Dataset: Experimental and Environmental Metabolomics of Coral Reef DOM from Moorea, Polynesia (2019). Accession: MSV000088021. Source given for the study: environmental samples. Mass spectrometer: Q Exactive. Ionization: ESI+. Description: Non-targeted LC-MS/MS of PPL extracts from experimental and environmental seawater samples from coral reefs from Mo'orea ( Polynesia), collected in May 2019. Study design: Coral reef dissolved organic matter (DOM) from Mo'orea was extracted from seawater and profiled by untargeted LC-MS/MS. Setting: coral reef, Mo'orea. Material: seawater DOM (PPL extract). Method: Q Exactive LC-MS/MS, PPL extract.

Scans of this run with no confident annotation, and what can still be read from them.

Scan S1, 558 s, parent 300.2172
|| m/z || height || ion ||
|| 89.060 || 0.28 ||  ||
|| 91.054 || 0.08 || C7H7+ ||
|| 93.070 || 0.07 || C7H9+ ||
|| 95.049 || 0.04 || C6H7O+ ||
|| 95.086 || 0.03 ||  ||
|| 105.034 || 0.08 || C7H5O+ loss of C9H25NO3 ||
|| 109.101 || 0.06 || C8H13+ loss of C8H17NO4 ||
|| 121.065 || 0.62 || C8H9O+ loss of C8H21NO3 ||
|| 121.101 || 0.03 ||  ||
|| 133.086 || 0.18 ||  ||
|| 135.081 || 0.18 || C9H11O+ loss of C7H19NO3 ||
|| 139.075 || 0.08 || C8H11O2+ loss of C8H19NO2 ||
|| 147.080 || 0.05 || C10H11O+ loss of C6H19NO3 ||
|| 149.096 || 0.15 || C10H13O+ loss of C6H17NO3 ||
|| 165.091 || 0.43 || C10H13O2+ loss of C6H17NO2 ||
|| 177.128 || 0.04 ||  ||
|| 209.118 || 0.06 ||  ||
|| 227.128 || 1.00 || C12H19O4+ loss of C4H11N ||
|| 233.154 || 0.04 ||  ||
|| 251.165 || 0.03 ||  ||
|| 265.180 || 0.08 || C16H25O3+ loss of H2O + NH3 ||
|| 283.192 || 0.12 || C16H27O4+ loss of NH3 ||
What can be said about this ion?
Ion formula C16H30NO4+; adduct and structure open. This scan alone may not settle the call. Confidence 0.91.

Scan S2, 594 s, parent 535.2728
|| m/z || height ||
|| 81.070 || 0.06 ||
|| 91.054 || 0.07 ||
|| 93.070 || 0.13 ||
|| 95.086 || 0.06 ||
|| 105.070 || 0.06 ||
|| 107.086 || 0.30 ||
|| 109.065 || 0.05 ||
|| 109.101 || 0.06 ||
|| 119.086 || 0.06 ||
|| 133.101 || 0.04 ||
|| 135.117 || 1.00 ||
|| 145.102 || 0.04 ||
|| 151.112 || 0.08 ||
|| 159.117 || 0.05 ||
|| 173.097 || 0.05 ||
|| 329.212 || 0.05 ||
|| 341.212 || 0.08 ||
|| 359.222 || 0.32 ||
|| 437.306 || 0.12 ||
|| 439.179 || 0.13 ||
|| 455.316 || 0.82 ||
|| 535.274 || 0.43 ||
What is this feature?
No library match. Tentative formulas, best first: C29H43O7S+ 0.84. If right, neutral C29H42O7S, [M+H]+. Under C29H43O7S+: fragment formulas: 455.316 C29H43O4+, 439.179 C22H31O7S+, 437.306 C29H41O3+, 359.222 C22H31O4+, 341.212 C22H29O3+, 329.212 C21H29O3+, 173.097 C12H13O+, 159.117 C12H15+, 151.112 C10H15O+, 145.102 C11H13+, 135.117 C10H15+, 133.101 C10H13+, 119.086 C9H11+, 109.101 C8H13+, 109.065 C7H9O+, 107.086 C8H11+, 105.070 C8H9+, 95.086 C7H11+, 93.070 C7H9+, 91.054 C7H7+, 81.070 C6H9+. Neutral losses: SO3 to 455.316.

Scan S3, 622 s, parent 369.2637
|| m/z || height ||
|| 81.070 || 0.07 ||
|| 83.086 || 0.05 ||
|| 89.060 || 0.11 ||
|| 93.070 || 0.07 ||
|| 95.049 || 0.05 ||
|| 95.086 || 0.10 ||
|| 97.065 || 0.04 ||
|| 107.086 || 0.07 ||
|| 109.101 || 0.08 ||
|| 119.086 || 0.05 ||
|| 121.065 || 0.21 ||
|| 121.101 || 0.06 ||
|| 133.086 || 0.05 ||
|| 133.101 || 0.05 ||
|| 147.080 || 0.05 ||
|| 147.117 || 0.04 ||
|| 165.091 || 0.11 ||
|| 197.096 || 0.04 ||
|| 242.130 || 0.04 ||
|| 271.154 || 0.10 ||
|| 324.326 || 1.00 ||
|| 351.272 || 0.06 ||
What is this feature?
Ion formula probably C21H37O5+.

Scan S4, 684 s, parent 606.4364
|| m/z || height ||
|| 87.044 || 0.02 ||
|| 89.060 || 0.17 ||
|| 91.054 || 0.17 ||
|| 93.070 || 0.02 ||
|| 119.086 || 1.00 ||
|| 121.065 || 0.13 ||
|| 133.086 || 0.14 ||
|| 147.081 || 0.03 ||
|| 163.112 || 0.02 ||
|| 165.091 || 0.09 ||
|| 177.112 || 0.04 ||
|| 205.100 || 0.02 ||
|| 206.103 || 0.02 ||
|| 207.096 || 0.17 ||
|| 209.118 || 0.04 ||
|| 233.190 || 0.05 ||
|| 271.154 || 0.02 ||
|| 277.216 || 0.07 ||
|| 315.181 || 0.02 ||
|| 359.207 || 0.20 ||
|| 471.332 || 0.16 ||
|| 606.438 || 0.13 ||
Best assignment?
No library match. Tentative formulas, best first: C35H60NO7+ 0.88. Under C35H60NO7+: fragment formulas: 471.332 C26H47O7+, 359.207 C18H31O7+, 277.216 C18H29O2+, 233.190 C16H25O+, 209.118 C12H17O3+, 165.091 C10H13O2+, 121.065 C8H9O+, 119.086 C9H11+, 91.054 C7H7+.

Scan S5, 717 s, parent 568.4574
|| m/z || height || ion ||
|| 87.044 || 0.08 || C4H7O2+ ||
|| 89.060 || 0.79 ||  ||
|| 93.070 || 0.05 || C7H9+ ||
|| 121.065 || 0.39 || C8H9O+ ||
|| 133.086 || 0.64 ||  ||
|| 147.081 || 0.12 || C10H11O+ ||
|| 165.091 || 0.40 || C10H13O2+ ||
|| 177.113 || 0.16 ||  ||
|| 209.117 || 0.12 || C12H17O3+ ||
|| 210.185 || 0.30 || C13H24NO+ ||
|| 227.212 || 0.08 ||  ||
|| 233.190 || 0.22 || C16H25O+ ||
|| 277.217 || 0.33 || C18H29O2+ ||
|| 281.296 || 0.07 ||  ||
|| 282.279 || 0.22 || C18H36NO+ ||
|| 299.306 || 0.06 ||  ||
|| 359.207 || 0.74 ||  ||
|| 471.332 || 1.00 ||  ||
|| 488.359 || 0.31 ||  ||
|| 491.458 || 0.07 ||  ||
|| 537.535 || 0.07 ||  ||
|| 568.457 || 0.07 || precursor ||
Which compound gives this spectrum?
Ion formula probably C33H62NO6+. This spectrum alone may not be enough to confirm it. Confidence 0.69.

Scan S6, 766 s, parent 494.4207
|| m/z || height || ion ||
|| 81.070 || 0.02 ||  ||
|| 83.086 || 0.01 ||  ||
|| 85.065 || 0.01 ||  ||
|| 95.086 || 0.01 ||  ||
|| 101.060 || 0.02 ||  ||
|| 104.071 || 0.08 || C4H10NO2+ ||
|| 109.101 || 0.01 ||  ||
|| 165.091 || 0.01 ||  ||
|| 171.138 || 1.00 || C10H19O2+ ||
|| 210.186 || 0.18 || C13H24NO+ ||
|| 211.189 || 0.14 ||  ||
|| 227.211 || 0.04 ||  ||
|| 228.216 || 0.03 ||  ||
|| 271.154 || 0.02 ||  ||
|| 306.280 || 0.07 || C20H36NO+ loss of C10H20O3 ||
|| 336.804 || 0.01 ||  ||
|| 368.315 || 0.05 || C22H42NO3+ loss of C8H14O ||
|| 494.418 || 0.06 || precursor ||
Which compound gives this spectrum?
Ion formula probably C30H56NO4+. Confidence 0.80.

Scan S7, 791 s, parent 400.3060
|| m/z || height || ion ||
|| 89.060 || 0.33 ||  ||
|| 93.070 || 0.04 || C7H9+ ||
|| 95.049 || 0.04 ||  ||
|| 121.065 || 0.47 || C8H9O+ ||
|| 133.086 || 0.21 ||  ||
|| 147.081 || 0.06 || C10H11O+ ||
|| 149.096 || 0.03 ||  ||
|| 165.091 || 0.35 || C10H13O2+ ||
|| 177.113 || 0.05 ||  ||
|| 183.101 || 0.02 ||  ||
|| 209.117 || 0.09 || C12H17O3+ loss of C10H25NO2 ||
|| 231.276 || 0.02 ||  ||
|| 232.927 || 0.03 ||  ||
|| 233.190 || 0.05 ||  ||
|| 254.861 || 0.02 ||  ||
|| 271.154 || 1.00 || C14H23O5+ loss of C8H19N ||
|| 277.217 || 0.02 ||  ||
|| 365.158 || 0.02 ||  ||
|| 383.172 || 0.02 ||  ||
|| 383.278 || 0.11 || C22H39O5+ loss of NH3 ||
Annotation?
[M+NH4]+ of C22H38O5, probably Triton X-45(n=4), CC(C)(C)CC(C)(C)c1ccc(OCCOCCOCCOCCO)cc1. Confidence 0.79.
Chance of each structure for C22H38O5 [M+NH4]+: Triton X-45(n=4), CC(C)(C)CC(C)(C)c1ccc(OCCOCCOCCOCCO)cc1: 0.79; something else: 0.21

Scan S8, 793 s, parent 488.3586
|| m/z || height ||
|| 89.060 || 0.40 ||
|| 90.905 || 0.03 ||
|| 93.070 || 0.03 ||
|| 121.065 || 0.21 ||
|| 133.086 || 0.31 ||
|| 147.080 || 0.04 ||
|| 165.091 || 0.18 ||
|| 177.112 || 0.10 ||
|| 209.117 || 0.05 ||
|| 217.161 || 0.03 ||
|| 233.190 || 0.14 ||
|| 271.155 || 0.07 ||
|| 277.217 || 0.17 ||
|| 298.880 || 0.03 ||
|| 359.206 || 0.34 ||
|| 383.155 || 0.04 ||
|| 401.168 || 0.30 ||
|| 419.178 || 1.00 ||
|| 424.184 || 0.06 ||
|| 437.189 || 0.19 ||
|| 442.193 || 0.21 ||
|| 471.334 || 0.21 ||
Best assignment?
Ion formula C26H50NO7+; adduct and structure open.
